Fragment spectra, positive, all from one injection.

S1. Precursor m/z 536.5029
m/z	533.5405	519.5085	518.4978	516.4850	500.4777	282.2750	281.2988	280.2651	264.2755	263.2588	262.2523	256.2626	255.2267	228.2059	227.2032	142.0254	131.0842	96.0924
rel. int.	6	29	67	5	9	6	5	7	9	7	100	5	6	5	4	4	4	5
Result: Likely formula C34H65NO3 ([M+H]+, ion C34H66NO3+). This scan alone may not settle the call. Estimated probability 0.78. It comes off at 562 s.

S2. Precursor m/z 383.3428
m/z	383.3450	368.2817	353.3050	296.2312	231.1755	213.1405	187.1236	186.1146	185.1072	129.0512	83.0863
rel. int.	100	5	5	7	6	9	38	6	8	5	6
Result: Tentative formulas, best first: C26H43N2+ (56% of fragment height). Top candidate: [M+H]+ of C26H42N2. If C26H43N2+: fragment formulas: 187.1236 C12H15N2+, 185.1072 C12H13N2+. It comes off at 588 s.

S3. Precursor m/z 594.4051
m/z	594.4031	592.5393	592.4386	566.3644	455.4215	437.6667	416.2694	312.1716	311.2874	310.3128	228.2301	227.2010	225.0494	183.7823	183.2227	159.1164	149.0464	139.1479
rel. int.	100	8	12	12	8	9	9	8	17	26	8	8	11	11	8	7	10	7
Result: Small ions: 159.1164 C12H15+, 139.1479 C10H19+. It comes off at 568 s.

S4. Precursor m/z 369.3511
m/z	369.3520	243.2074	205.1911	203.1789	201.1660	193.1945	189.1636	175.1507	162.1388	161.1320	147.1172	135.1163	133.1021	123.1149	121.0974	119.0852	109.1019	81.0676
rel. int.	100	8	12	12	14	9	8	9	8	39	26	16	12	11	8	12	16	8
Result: Fragment formulas: 161.1320 C12H17+, 147.1172 C11H15+. Tentatively Cholesterol, CC(C)CCCC(C)C1CCC2C3CC=C4CC(O)CCC4(C)C3CCC12C (C27H46O, [M+H-H2O]+). Estimated probability 0.57. It comes off at 578 s.
Structure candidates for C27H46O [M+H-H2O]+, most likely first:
- 0.57 Cholesterol, CC(C)CCCC(C)C1CCC2C3CC=C4CC(O)CCC4(C)C3CCC12C
- 0.43 something else

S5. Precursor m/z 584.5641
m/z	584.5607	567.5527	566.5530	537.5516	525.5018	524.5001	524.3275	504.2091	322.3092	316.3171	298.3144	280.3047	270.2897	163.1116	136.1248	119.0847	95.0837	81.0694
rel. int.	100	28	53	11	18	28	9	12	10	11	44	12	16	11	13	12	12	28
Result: The ion is C36H74NO4+. This scan alone may not settle the call. It comes off at 589 s.

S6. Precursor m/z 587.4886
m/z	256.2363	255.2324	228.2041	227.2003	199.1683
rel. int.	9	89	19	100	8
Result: Ion formula probably C34H67O7+. This scan alone may not settle the call. Estimated probability 0.81. It comes off at 579 s.

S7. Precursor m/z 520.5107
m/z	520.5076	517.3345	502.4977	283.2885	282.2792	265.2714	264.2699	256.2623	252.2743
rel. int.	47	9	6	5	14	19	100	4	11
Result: The ion is C34H66NO2+. This scan alone may not settle the call. It comes off at 592 s.

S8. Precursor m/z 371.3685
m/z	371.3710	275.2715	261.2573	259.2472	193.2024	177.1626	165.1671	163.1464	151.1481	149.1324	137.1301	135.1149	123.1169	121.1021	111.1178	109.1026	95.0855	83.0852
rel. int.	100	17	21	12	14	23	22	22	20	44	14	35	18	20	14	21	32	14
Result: Small ions: 151.1481 C11H19+, 149.1324 C11H17+, 123.1169 C9H15+, 95.0855 C7H11+, 83.0852 C6H11+. It comes off at 593 s.

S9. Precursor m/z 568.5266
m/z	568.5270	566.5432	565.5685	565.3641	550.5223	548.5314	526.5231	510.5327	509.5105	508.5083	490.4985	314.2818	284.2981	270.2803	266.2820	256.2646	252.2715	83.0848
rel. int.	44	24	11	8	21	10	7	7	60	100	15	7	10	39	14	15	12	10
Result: Ion formula probably C35H70NO4+. This scan alone may not settle the call. It comes off at 603 s.

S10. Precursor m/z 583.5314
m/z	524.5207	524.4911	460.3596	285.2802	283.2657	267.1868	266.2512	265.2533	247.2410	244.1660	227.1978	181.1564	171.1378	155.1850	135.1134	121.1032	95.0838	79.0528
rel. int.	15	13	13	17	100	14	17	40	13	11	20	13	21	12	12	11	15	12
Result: Peaks explained: 265.2533 C18H33O+, 247.2410 C18H31+, 171.1378 C10H19O2+. Ion formula probably C36H71O5+. It comes off at 572 s.

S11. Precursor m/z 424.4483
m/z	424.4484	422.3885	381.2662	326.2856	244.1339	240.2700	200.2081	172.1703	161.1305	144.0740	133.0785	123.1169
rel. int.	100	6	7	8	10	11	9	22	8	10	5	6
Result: Ion formula probably C28H58NO+. This scan alone may not settle the call. It comes off at 598 s.

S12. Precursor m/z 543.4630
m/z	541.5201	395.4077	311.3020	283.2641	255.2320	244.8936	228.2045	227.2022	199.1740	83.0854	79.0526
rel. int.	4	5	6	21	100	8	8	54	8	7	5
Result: Ion formula probably C32H63O6+. This scan alone may not settle the call. Estimated probability 0.78. It comes off at 583 s.

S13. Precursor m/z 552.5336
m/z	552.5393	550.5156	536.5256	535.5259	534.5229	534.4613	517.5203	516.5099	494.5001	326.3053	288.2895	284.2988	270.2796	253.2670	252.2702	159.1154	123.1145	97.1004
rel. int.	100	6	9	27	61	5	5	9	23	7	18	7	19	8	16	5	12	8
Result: Precursor loses H2O to 534.5229, 2 H2O to 516.5099. Small ions: 97.1004 C7H13+. It comes off at 584 s.

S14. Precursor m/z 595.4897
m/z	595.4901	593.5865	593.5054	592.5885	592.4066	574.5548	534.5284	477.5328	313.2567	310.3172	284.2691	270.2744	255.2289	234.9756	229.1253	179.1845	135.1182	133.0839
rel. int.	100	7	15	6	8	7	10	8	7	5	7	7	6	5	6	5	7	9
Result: Ion formula probably C36H67O6+. This scan alone may not settle the call. It comes off at 609 s.

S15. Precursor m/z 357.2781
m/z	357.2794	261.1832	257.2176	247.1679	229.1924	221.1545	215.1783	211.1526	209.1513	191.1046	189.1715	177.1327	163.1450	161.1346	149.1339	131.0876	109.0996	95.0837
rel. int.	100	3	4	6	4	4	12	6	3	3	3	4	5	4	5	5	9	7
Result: Assigned ions: 247.1679 C16H23O2+, 221.1545 C14H21O2+, 215.1783 C16H23+. The ion is C24H37O2+. It comes off at 613 s.

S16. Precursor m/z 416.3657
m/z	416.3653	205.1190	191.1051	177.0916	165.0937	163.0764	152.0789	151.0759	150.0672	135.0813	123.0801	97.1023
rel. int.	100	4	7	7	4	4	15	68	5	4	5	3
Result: Tentative formulas, best first: C24H51NO2P+ (45% of fragment height). Small ions: 151.0759 C9H11O2+. It comes off at 566 s.

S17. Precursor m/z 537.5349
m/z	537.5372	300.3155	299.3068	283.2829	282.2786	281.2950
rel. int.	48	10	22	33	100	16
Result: [M+H]+ of C34H68N2O2; a weak lead is N-[2-(hexadecanoylamino)ethyl]hexadecanamide, CCCCCCCCCCCCCCCC(=O)NCCNC(=O)CCCCCCCCCCCCCCC or something close to it. This scan alone may not settle the call. Estimated probability 0.63. It comes off at 624 s.
Structure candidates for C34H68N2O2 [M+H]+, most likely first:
- 0.63 N-[2-(hexadecanoylamino)ethyl]hexadecanamide, CCCCCCCCCCCCCCCC(=O)NCCNC(=O)CCCCCCCCCCCCCCC
- 0.37 something else

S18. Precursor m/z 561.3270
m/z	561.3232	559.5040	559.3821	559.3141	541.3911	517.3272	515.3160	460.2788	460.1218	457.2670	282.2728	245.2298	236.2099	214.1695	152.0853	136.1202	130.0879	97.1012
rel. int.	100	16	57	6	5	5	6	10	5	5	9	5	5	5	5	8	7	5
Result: Small ions: 97.1012 C7H13+. It comes off at 619 s.

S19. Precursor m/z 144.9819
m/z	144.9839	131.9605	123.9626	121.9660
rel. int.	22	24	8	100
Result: Reads as inorganic or metal-containing ion. Estimated probability 0.80. It comes off at 603 s.

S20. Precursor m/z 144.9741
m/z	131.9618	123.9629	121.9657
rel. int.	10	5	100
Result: Reads as inorganic or metal-containing ion. Estimated probability 0.80. It comes off at 609 s.

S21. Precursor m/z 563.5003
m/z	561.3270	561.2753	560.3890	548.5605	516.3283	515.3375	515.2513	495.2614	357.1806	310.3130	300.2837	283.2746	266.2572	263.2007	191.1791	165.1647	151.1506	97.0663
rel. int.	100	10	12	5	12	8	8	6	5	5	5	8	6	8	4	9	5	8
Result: The ion is C36H67O4+. This scan alone may not settle the call. Much of the strong signal is not assigned to this ion. It comes off at 617 s.

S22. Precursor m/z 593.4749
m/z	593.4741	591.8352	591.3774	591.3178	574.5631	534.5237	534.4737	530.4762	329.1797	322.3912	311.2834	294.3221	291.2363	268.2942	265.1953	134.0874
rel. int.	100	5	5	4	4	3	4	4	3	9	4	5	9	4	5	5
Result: Ion formula probably C36H65O6+. This scan alone may not settle the call. It comes off at 613 s.

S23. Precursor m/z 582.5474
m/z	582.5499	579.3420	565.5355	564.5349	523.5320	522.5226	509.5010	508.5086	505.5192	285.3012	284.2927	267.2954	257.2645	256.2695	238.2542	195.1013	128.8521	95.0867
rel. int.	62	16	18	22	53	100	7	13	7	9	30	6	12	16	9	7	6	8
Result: Tentative formulas, best first: C36H72NO4+ (55% of fragment height). Top candidate: [M+H]+ of C36H71NO4. If C36H72NO4+: assigned ions: 564.5349 C36H70NO3+, 522.5226 C34H68NO2+, 508.5086 C33H66NO2+, 284.2927 C18H38NO+. Precursor loses H2O to 564.5349. It comes off at 630 s.

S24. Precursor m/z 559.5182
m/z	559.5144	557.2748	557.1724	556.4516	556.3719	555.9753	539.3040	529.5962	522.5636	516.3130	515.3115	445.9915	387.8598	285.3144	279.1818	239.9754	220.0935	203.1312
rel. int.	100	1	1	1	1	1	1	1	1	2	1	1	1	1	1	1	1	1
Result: The ion is C34H68N2NaO2+. This ion alone may not settle the call. It comes off at 626 s.

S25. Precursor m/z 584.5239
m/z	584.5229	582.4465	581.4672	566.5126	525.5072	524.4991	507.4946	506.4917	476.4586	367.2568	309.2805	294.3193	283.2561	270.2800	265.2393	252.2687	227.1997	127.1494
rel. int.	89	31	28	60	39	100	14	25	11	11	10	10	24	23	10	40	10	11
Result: Ion formula probably C35H70NO5+. It comes off at 573 s.

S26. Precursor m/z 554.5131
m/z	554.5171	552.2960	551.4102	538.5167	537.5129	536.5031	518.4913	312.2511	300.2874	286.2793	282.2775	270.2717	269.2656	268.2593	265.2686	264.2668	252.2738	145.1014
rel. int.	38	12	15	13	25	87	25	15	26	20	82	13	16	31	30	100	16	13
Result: Main product ions: 536.5031 C34H66NO3+, 300.2874 C18H38NO2+, 282.2775 C18H36NO+, 264.2668 C18H34N+. Probably Cer 34:1;O3, C34H67NO4, as [M+H]+. Estimated probability 0.75. It comes off at 569 s.

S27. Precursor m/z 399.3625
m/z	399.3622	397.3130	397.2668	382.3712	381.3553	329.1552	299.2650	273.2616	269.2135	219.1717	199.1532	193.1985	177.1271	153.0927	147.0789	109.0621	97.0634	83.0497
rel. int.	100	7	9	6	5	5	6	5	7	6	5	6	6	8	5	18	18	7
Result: The ion is C28H47O+. This scan alone may not settle the call. It comes off at 576 s.

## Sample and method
Sample origin: Homo sapiens
Mass spectrometer: maXis impact HD
Preparation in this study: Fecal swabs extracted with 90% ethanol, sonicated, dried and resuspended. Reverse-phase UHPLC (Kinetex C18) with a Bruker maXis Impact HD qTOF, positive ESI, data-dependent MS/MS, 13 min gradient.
Material: stool (fecal swab)
Method: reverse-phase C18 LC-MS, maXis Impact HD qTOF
Extract: 90% ethanol-water
Dataset: American Gut Phase 1 - Metabolomics
Accession: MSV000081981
